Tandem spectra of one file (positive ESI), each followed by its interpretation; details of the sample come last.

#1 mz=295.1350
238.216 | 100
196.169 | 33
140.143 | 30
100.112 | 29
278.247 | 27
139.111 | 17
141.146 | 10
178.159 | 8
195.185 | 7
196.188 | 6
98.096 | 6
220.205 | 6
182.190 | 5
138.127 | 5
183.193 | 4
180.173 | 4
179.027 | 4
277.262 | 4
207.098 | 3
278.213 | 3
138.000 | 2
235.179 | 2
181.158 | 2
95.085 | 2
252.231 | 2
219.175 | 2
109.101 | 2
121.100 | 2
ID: Low-mass fragments fit 139.111 C9H15O+. Formula: undetermined. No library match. RT = 85.4 min

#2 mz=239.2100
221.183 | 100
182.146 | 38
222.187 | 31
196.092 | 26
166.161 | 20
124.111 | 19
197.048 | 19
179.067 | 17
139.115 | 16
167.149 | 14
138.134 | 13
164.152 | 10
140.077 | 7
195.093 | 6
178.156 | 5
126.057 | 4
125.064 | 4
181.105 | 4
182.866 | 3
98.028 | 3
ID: Ion formula C14H27N2O+; adduct and structure open. This scan alone may not settle the call. Much of the strong signal is not assigned to this ion. RT = 85.1 min

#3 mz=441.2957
441.295 | 100 precursor
315.156 | 25 C17H24NaO4+
111.044 | 20 C6H7O2+
101.059 | 12 C5H9O2+
129.053 | 6
95.086 | 6 C7H11+
109.101 | 5 C8H13+
171.006 | 3
106.909 | 3
128.069 | 3
353.988 | 3
191.068 | 2 C9H12NaO3+
170.119 | 2
137.133 | 2 C10H17+
98.008 | 2
102.869 | 2
309.757 | 2
ID: Tentatively Diisononyl phthalate, CC(C)CCCCCCOC(=O)c1ccccc1C(=O)OCCCCCCC(C)C or a related isomer (C26H42O4, [M+Na]+). RT = 86.0 min.
Possible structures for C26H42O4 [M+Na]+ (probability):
- Diisononyl phthalate, CC(C)CCCCCCOC(=O)c1ccccc1C(=O)OCCCCCCC(C)C (32%)
- none of these (68%)

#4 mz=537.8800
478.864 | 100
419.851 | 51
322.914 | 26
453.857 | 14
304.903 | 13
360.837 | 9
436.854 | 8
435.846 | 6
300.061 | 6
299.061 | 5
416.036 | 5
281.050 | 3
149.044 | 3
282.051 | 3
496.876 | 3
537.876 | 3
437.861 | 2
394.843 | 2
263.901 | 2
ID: Reads as inorganic or metal-containing ion. RT = 85.6 min

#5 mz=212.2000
212.200 | 100 precursor
153.138 | 10
100.112 | 9 C6H14N+
154.122 | 6 C9H16NO+
140.143 | 5 C9H18N+
170.117 | 3
113.107 | 3
152.143 | 3 C10H18N+
155.154 | 3
194.154 | 3
108.081 | 3 C7H10N+
114.091 | 3 C6H12NO+
141.127 | 2 C9H17O+
126.091 | 2 C7H12NO+
114.128 | 2 C7H16N+
110.096 | 2 C7H12N+
152.107 | 1
151.123 | 1
123.117 | 1 C9H15+
112.112 | 1 C7H14N+
96.081 | 1 C6H10N+
195.185 | 1
124.112 | 1 C8H14N+
112.075 | 1 C6H10NO+
166.123 | 1
152.126 | 1
150.127 | 1 C10H16N+
137.132 | 1 C10H17+
ID: Tentative composition C13H26NO+. RT = 85.9 min

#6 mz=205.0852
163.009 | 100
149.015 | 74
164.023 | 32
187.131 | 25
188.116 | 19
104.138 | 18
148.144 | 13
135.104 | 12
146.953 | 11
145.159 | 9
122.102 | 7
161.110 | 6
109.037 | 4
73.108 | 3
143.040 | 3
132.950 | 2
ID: Formula: undetermined. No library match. RT = 85.3 min

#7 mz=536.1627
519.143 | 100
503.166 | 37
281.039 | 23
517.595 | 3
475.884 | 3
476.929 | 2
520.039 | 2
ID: Reads as siloxane background ion. This scan alone may not settle the call. RT = 84.9 min

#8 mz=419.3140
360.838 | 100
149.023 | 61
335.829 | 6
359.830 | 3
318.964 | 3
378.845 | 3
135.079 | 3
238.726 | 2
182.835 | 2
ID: Ion C26H43O4+, likely [M+H]+ of C26H42O4; structure open. Much of the strong signal is not assigned to this ion. RT = 84.1 min

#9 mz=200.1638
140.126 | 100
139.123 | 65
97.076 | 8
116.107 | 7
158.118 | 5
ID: Tentative composition C11H22NO2+. This scan alone may not settle the call. RT = 85.5 min

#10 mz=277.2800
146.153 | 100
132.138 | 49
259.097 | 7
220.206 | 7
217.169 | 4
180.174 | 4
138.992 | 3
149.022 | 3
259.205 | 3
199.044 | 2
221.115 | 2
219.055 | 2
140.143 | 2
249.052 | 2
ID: Formula: undetermined. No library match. RT = 84.0 min

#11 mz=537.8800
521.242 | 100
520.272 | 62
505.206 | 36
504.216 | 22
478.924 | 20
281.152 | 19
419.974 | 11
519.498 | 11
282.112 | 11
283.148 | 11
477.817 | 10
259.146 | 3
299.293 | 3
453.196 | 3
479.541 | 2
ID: Reads as inorganic or metal-containing ion. This scan alone may not settle the call. RT = 84.5 min

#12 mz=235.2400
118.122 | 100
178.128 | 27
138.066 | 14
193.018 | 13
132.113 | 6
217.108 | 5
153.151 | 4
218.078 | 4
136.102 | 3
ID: The ion at 118.122 would be the monomer if this is a proton-bound dimer. Formula: undetermined. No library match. RT = 85.4 min

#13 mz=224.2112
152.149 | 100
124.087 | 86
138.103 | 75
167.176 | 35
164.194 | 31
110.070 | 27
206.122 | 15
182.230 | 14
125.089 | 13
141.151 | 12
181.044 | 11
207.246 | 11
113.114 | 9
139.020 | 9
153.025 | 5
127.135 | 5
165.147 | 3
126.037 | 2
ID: Ion formula C13H26N3+; adduct and structure open. This scan alone may not settle the call. Much of the strong signal is not assigned to this ion. RT = 84.9 min

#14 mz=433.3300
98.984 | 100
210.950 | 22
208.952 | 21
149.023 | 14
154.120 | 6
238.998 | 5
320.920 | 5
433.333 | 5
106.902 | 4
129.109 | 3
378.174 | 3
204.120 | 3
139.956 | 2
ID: Tentative composition C27H45O4+. This scan alone may not settle the call. Much of the strong signal is not assigned to this ion. RT = 84.4 min

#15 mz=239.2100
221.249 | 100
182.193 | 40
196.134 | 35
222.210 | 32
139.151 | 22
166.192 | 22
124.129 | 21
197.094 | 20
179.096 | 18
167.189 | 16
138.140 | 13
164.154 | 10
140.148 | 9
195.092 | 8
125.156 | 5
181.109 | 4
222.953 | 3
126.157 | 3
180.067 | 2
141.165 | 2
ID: Ion formula C14H27N2O+; adduct and structure open. This scan alone may not settle the call. Much of the strong signal is not assigned to this ion. RT = 84.0 min

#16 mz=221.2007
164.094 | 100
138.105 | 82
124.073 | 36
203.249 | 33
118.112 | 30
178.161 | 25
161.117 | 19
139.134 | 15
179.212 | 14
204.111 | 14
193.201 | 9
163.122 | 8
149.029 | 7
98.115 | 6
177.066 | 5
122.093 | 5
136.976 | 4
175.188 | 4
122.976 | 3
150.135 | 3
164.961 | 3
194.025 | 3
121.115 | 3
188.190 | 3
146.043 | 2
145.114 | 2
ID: Low-mass fragments fit 163.122 C10H15N2+. Formula: undetermined. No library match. RT = 84.6 min

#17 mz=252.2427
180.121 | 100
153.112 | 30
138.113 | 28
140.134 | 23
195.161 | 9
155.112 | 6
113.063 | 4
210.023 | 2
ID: Ion formula C15H30N3+; adduct and structure open. This scan alone may not settle the call. Much of the strong signal is not assigned to this ion. RT = 84.5 min

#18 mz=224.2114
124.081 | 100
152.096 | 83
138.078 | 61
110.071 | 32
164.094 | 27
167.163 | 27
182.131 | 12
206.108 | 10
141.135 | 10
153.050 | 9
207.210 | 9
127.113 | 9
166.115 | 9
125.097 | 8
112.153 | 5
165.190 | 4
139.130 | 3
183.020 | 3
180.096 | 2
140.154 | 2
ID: Ion formula C13H26N3+; adduct and structure open. This scan alone may not settle the call. Much of the strong signal is not assigned to this ion. RT = 86.0 min

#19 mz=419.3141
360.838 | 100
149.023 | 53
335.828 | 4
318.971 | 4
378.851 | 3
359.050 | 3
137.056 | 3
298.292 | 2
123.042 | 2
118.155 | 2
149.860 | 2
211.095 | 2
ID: Ion C26H43O4+, likely [M+H]+ of C26H42O4; structure open. Much of the strong signal is not assigned to this ion. RT = 85.1 min

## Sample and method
Sample origin: Homo sapiens
MS platform: LTQ Orbitrap Velos
Method: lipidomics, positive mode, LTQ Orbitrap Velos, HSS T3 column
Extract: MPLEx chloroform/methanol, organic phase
Time: 12 h
Material: primary human airway epithelial cells
Treatment: mock infection
Dataset: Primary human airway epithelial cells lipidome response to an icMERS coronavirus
